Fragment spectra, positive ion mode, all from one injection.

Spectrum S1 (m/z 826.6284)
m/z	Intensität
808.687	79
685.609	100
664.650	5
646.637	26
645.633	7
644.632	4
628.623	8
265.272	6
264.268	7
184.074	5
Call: The ion is C47H89NO8P+. RT 8.2 min.

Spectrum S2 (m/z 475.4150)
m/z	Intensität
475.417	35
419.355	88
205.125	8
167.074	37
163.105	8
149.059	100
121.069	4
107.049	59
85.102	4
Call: Tentatively octadecyl 3-(3-tert-butyl-4-hydroxyphenyl)propanoate, CCCCCCCCCCCCCCCCCCOC(=O)CCc1ccc(O)c(C(C)(C)C)c1 or a related isomer (C31H54O3, [M+H]+). Likely class: Fatty Acyls. Estimated probability 0.58. RT 8.3 min.
Ranked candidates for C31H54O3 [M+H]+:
  octadecyl 3-(3-tert-butyl-4-hydroxyphenyl)propanoate, CCCCCCCCCCCCCCCCCCOC(=O)CCc1ccc(O)c(C(C)(C)C)c1, p=0.58
  tetradecyl 3-(3,5-ditert-butyl-4-hydroxyphenyl)propanoate, CCCCCCCCCCCCCCOC(=O)CCc1cc(C(C)(C)C)c(O)c(C(C)(C)C)c1, p=0.06
  octadecan-2-yl 3-(3-tert-butyl-4-hydroxyphenyl)propanoate, CCCCCCCCCCCCCCCCC(C)OC(=O)CCc1ccc(O)c(C(C)(C)C)c1, p=0.04
  octadecyl 3-(2-tert-butyl-4-hydroxyphenyl)propanoate, CCCCCCCCCCCCCCCCCCOC(=O)CCc1ccc(O)cc1C(C)(C)C, p=0.04
  something else, p=0.28
Assigned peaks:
  107.049 = C7H7O+
  149.059 = C9H9O2+
  419.355 = C27H47O3+
  475.417 = precursor

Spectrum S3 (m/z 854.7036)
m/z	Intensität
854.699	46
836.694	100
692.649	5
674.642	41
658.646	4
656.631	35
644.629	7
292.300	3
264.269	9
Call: A weak lead: HexCer 44:2;O3, C50H95NO9, [M+H]+. Estimated probability 0.51. RT 8.3 min.
Assigned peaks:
  264.269 = C18H34N+
  658.646 = C44H84NO2+
  674.642 = C44H84NO3+
  836.694 = C50H94NO8+

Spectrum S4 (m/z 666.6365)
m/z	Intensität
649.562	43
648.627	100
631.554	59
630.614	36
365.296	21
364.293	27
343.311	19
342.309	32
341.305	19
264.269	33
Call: Tentative composition C42H84NO4+. A better scan would help confirm this. RT 8.3 min.

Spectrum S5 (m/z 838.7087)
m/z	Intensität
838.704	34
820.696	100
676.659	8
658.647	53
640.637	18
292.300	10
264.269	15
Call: The ion is C50H96NO8+. RT 8.4 min.

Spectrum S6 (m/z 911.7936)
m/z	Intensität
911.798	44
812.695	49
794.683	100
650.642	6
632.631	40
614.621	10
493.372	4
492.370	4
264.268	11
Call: A weak lead: HexCer 48:2;O2, C54H103NO8, [M+NH4]+. Estimated probability 0.57. RT 8.4 min.
Assigned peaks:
  264.268 = C18H34N+
  614.621 = C42H80NO+
  632.631 = C42H82NO2+
  650.642 = C42H84NO3+
  794.683 = C48H92NO7+
  812.695 = C48H94NO8+
  911.798 = precursor

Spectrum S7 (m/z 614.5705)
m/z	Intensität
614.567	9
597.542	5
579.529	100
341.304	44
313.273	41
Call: The ion is C37H76NO5+. RT 8.4 min.

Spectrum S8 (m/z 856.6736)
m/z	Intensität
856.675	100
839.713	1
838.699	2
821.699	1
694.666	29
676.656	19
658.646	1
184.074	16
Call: Tentative composition C49H95NO8P+. Estimated probability 0.73. RT 8.5 min.
Assigned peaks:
  184.074 = C5H15NO4P+
  856.675 = precursor

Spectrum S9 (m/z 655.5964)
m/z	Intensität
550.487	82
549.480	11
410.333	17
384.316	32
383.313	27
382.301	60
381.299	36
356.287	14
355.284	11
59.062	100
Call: The ion is C42H80NaO3+. Another ion of the same compound would help confirm this. RT 8.5 min.

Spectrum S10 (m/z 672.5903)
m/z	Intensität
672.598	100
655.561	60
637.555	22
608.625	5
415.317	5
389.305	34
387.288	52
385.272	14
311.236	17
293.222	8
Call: The ion is C43H78NO4+. Likely class: Glycerolipids. A better scan would help confirm this. Estimated probability 0.96. RT 8.5 min.
Assigned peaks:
  311.236 = C22H31O+
  387.288 = C25H39O3+
  389.305 = C25H41O3+
  637.555 = C43H73O3+
  672.598 = precursor

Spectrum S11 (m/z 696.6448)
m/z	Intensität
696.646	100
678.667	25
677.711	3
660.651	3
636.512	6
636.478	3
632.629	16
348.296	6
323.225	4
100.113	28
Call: Tentative composition C43H86NO5+. A better scan would help confirm this. RT 8.5 min.

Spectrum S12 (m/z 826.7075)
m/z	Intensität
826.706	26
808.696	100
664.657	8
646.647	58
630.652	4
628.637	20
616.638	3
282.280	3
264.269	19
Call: The ion is C49H96NO8+. RT 8.7 min.

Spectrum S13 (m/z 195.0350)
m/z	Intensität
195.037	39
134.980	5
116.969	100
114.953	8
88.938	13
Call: Reads as inorganic or metal-containing ion. Estimated probability 0.80. RT 8.7 min.

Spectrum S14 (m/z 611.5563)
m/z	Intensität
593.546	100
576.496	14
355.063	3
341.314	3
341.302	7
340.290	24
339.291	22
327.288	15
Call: Tentative composition C38H75O5+. A better scan would help confirm this. RT 8.7 min.

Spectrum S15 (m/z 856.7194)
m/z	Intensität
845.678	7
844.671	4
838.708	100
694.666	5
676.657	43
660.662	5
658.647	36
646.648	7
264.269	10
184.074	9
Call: The ion is C50H98NO9+. RT 8.7 min.

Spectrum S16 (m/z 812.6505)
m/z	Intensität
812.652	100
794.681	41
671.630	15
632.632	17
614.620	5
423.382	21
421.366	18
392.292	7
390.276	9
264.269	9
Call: The ion is C47H91NO7P+. Likely class: Glycerophospholipids. Estimated probability 0.93. RT 8.8 min.
Assigned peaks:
  264.269 = C18H34N+
  390.276 = C20H41NO4P+
  392.292 = C20H43NO4P+
  421.366 = C27H49O3+
  423.382 = C27H51O3+
  812.652 = precursor

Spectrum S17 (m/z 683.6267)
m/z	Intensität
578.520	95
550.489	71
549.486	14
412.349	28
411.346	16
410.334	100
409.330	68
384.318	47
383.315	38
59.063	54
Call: The ion is C41H83N2O5+. Another ion of the same compound would help confirm this. Much of the strong signal is not assigned to this ion. RT 8.9 min.

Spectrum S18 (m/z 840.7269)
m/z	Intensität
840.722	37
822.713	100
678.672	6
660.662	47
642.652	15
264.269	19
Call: The ion is C50H98NO8+. RT 8.9 min.

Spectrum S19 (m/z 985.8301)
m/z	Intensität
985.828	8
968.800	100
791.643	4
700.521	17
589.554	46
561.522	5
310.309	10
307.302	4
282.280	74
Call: Tentative composition C57H114N2O8P+. Another ion of the same compound would help confirm this. Estimated probability 0.57. RT 8.9 min.
Assigned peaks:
  282.280 = C18H36NO+
  310.309 = C20H40NO+
  700.521 = C38H73N2O7P+•
  968.800 = C57H111NO8P+
  985.828 = precursor

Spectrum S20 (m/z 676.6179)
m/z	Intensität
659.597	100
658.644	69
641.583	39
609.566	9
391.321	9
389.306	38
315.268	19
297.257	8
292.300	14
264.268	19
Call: Tentative composition C43H82NO4+. RT 9.0 min.
Assigned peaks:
  264.268 = C18H34N+
  292.300 = C20H38N+
  297.257 = C22H33+
  315.268 = C22H35O+
  391.321 = C25H43O3+
  609.566 = C42H73O2+
  659.597 = C43H79O4+

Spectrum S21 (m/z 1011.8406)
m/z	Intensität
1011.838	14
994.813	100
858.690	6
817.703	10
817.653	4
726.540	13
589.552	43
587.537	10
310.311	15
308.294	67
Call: Likely formula C59H112NO8P ([M+NH4]+, ion C59H116N2O8P+). Estimated probability 0.75. RT 9.0 min.
Ranked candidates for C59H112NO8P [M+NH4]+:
  CCCCCC=CCC=CCCCCCCCC(=O)OC(COCCCCCCCCCCCCCCCCCC)COP(=O)(O)OCCNC(=O)CCCCCCCC=CCCCCCCCC, p=0.27
  something else, p=0.73
Assigned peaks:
  308.294 = C20H38NO+
  310.311 = C20H40NO+
  726.540 = C41H77NO7P+
  1011.838 = precursor

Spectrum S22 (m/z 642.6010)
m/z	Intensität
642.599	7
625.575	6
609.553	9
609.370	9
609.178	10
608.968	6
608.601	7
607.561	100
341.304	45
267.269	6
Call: Tentative composition C39H80NO5+. Another ion of the same compound would help confirm this. RT 9.0 min.

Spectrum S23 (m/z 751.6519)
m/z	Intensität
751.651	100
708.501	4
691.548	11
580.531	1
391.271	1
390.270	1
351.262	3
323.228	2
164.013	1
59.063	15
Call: The ion is C45H87N2O6+. Another ion of the same compound would help confirm this. RT 9.3 min.

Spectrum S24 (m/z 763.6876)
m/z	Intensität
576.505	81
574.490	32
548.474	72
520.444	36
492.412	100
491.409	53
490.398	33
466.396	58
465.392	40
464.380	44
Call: Tentative composition C47H91N2O5+. Another ion of the same compound would help confirm this. RT 9.4 min.

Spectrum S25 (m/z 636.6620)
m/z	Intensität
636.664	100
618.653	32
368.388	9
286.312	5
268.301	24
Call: Tentatively N-[(2S,3R)-3-hydroxyoctadecan-2-yl]tetracosanamide, CCCCCCCCCCCCCCCCCCCCCCCC(=O)NC(C)C(O)CCCCCCCCCCCCCCC or a related isomer (C42H85NO2, [M+H]+). Estimated probability 0.53. RT 9.4 min.
Ranked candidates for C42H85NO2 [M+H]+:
  N-[(2S,3R)-3-hydroxyoctadecan-2-yl]tetracosanamide, CCCCCCCCCCCCCCCCCCCCCCCC(=O)NC(C)C(O)CCCCCCCCCCCCCCC, p=0.53
  N-(1-hydroxyoctadecan-2-yl)tetracosanamide, CCCCCCCCCCCCCCCCCCCCCCCC(=O)NC(CO)CCCCCCCCCCCCCCCC, p=0.05
  something else, p=0.42
Assigned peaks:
  268.301 = C18H38N+
  286.312 = C18H40NO+
  368.388 = C24H50NO+
  618.653 = C42H84NO+
  636.664 = precursor

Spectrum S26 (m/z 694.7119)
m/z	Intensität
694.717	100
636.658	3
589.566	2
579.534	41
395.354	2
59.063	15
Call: Reads as inorganic or metal-containing ion. Estimated probability 0.80. RT 9.4 min.

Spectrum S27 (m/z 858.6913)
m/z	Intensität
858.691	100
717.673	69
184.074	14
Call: Tentative composition C49H97NO8P+. Likely class: Glycerophospholipids. Estimated probability 0.85. RT 9.4 min.
Assigned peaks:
  184.074 = C5H15NO4P+
  717.673 = C47H89O4+
  858.691 = precursor

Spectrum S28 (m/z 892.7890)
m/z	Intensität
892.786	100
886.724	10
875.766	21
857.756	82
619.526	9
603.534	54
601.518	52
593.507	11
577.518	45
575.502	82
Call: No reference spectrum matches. Formula: undetermined. Precursor loses NH3 to 875.766, H2O + NH3 to 857.756. RT 9.5 min.

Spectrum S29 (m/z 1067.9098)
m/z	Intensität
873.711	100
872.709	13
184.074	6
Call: Tentative composition C63H124N2O8P+. RT 9.5 min.
Assigned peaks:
  184.074 = C5H15NO4P+
  872.709 = C50H99NO8P+
  873.711 = C49H98N2O8P+

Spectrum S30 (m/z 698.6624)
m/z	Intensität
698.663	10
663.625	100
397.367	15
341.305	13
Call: Tentative composition C43H88NO5+. RT 9.6 min.
Assigned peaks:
  341.305 = C21H41O3+
  397.367 = C25H49O3+
  663.625 = C43H83O4+
  698.663 = precursor

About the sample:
Organism: Mus musculus
This injection: time: 36 weeks of age; method: QTOF positive mode; genotype: wild type; strain: BL6 (C57BL/6J); material: sciatic nerve; treatment: control diet
Data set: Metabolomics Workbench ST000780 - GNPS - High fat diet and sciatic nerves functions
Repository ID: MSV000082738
